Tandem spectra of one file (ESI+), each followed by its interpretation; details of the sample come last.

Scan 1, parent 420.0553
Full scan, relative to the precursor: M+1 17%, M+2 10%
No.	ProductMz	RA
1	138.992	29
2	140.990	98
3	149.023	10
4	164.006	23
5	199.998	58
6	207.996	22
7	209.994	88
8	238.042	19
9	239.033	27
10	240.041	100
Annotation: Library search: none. No confident formula. Retention time: 4.5 min. Energy setting: 35.

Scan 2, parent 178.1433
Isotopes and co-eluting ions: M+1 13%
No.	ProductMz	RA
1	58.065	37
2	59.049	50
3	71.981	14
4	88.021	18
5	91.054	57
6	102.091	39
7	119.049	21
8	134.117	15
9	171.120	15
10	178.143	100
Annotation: Ion formula probably C8H20NO3+. Retention time: 4.9 min. Energy setting: 35.
Peak formulas, by exact mass: 178.143 C8H20NO3+ precursor | 134.117 C6H16NO2+ loss of C2H4O | 102.091 C5H12NO+ loss of C3H8O2 | 91.054 C7H7+ loss of CH13NO3 | 59.049 C3H7O+ loss of C5H13NO2 | 58.065 C3H8N+ loss of C5H12O3

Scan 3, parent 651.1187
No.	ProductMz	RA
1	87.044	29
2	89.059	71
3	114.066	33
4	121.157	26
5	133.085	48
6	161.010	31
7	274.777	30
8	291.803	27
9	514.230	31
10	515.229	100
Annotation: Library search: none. No confident formula. The spectrum may be mixed. Retention time: 5.1 min. Energy setting: 35.

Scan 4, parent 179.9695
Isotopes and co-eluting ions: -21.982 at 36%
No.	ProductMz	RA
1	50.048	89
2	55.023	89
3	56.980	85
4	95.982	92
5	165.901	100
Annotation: Likely inorganic or metal-containing ion. Retention time: 3.6 min. Energy setting: 35.

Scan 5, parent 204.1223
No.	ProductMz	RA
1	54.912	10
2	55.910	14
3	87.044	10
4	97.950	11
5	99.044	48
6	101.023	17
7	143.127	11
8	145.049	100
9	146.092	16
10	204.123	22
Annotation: Likely Succinylmonocholine, C[N+](C)(C)CCOC(=O)CCC(=O)O (C9H18NO4, [M]+). Likely class: Organonitrogen compounds. Retention time: 5.2 min. Energy setting: 35.
Chance of each structure for C9H18NO4 [M]+: Succinylmonocholine, C[N+](C)(C)CCOC(=O)CCC(=O)O (74%) | none of these (26%)
Peak formulas, by exact mass: 204.123 C9H18NO4+ precursor | 145.049 C6H9O4+ loss of C3H9N | 101.023 C4H5O3+ loss of C5H13NO | 99.044 C5H7O2+ loss of C4H11NO2 | 87.044 C4H7O2+ loss of C5H11NO2

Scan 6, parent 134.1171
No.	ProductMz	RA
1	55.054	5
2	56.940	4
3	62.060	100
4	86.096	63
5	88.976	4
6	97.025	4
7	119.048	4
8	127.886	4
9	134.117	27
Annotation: C6H16NO2+; most likely C6H15NO2 as [M+H]+. No structure assigned. Retention time: 4.6 min. Energy setting: 35.
Peak formulas, by exact mass: 134.117 C6H16NO2+ precursor | 86.096 C5H12N+ loss of CH4O2 | 62.060 C2H8NO+ loss of C4H8O | 55.054 C4H7+ loss of C2H9NO2

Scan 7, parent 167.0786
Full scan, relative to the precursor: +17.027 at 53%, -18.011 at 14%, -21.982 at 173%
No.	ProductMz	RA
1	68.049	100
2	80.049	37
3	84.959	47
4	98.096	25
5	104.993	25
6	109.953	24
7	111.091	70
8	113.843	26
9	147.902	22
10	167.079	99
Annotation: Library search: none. No confident formula. Retention time: 3.8 min. Energy setting: 35.

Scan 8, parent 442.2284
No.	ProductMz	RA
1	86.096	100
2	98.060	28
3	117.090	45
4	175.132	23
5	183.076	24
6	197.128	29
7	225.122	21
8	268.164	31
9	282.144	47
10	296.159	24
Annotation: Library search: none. No confident formula. The spectrum may be mixed. Retention time: 4.9 min. Energy setting: 35.

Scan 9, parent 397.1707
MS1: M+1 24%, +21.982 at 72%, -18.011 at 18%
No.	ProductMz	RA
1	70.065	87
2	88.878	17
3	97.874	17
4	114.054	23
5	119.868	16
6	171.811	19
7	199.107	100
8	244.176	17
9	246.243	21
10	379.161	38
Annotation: Ion formula probably C17H25N4O7+. Retention time: 5.3 min. Energy setting: 35.
Peak formulas, by exact mass: 199.107 C9H15N2O3+ loss of C8H10N2O4 | 114.054 C5H8NO2+ | 70.065 C4H8N+

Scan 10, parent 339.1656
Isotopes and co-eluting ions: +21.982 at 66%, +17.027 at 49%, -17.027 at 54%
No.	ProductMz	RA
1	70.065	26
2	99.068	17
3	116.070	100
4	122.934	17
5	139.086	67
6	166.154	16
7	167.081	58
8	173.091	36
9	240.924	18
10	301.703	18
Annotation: Ion formula probably C15H23N4O5+. Retention time: 4.4 min. Energy setting: 35.
Peak formulas, by exact mass: 173.091 C7H13N2O3+ loss of C8H10N2O2 | 167.081 C8H11N2O2+ loss of C7H12N2O3 | 139.086 C7H11N2O+ | 116.070 C5H10NO2+ | 70.065 C4H8N+

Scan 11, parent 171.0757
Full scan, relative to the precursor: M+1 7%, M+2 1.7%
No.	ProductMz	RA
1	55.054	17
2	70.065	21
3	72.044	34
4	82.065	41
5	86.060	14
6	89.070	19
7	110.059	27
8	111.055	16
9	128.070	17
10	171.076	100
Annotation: C7H11N2O3+; most likely C7H10N2O3 as [M+H]+. No structure assigned. Retention time: 3.6 min. Energy setting: 35.
Chance of each structure for C7H10N2O3 [M+H]+: CC1=C(C(=O)O)C(C)NC(=O)N1 (49%) | 5-cyclopropyl-2-oxoimidazolidine-4-carboxylic acid, O=C1NC(C(=O)O)C(C2CC2)N1 (4%) | none of these (47%)
Peak formulas, by exact mass: 171.076 C7H11N2O3+ precursor | 128.070 C6H10NO2+ loss of HNCO | 111.055 C5H7N2O+ loss of C2H4O2 | 110.059 C6H8NO+ loss of CH3NO2 | 89.070 C3H9N2O+ loss of C4H2O2 | 86.060 C4H8NO+ loss of C3H3NO2 | 82.065 C5H8N+ loss of C2H3NO3 | 72.044 C3H6NO+ loss of C4H5NO2 | 70.065 C4H8N+ loss of C3H3NO3 | 55.054 C4H7+ loss of C3H4N2O3

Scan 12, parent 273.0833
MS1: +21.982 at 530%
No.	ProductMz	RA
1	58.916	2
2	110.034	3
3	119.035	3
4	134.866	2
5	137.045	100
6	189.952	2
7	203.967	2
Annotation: Ion formula probably C10H9N8O2+. Retention time: 5.1 min. Energy setting: 35.
Peak formulas, by exact mass: 137.045 C5H5N4O+ loss of C5H4N4O

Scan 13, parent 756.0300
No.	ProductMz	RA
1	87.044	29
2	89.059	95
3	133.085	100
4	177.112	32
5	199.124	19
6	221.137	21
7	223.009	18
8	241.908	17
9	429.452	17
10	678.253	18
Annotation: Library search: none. No confident formula. The spectrum may be mixed. Retention time: 5.5 min. Energy setting: 35.

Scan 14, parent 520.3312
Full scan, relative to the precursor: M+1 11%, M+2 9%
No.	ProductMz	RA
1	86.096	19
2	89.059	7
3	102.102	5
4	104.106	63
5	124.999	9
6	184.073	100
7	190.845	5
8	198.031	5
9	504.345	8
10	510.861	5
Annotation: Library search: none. No confident formula. Retention time: 4.1 min. Energy setting: 35.

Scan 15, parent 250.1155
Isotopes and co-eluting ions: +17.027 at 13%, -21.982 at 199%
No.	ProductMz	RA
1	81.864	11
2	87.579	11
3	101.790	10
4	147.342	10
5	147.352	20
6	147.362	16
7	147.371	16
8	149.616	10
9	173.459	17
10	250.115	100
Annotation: Ion formula probably C10H17N3NaO3+. This ion alone may not settle the call. Some main peaks are unassigned, so the spectrum may be mixed. Retention time: 4.0 min. Energy setting: 35.

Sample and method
Species: Homo sapiens
Acquired on: Obitrap ID-X Tribrid
Material: tibial bone
Clinical group: deceased body donor
Time: 2-10 days (fresh, pre-placement)
Decomposition stage: Fresh
Method: HILIC, positive ESI, metabolomics
Title: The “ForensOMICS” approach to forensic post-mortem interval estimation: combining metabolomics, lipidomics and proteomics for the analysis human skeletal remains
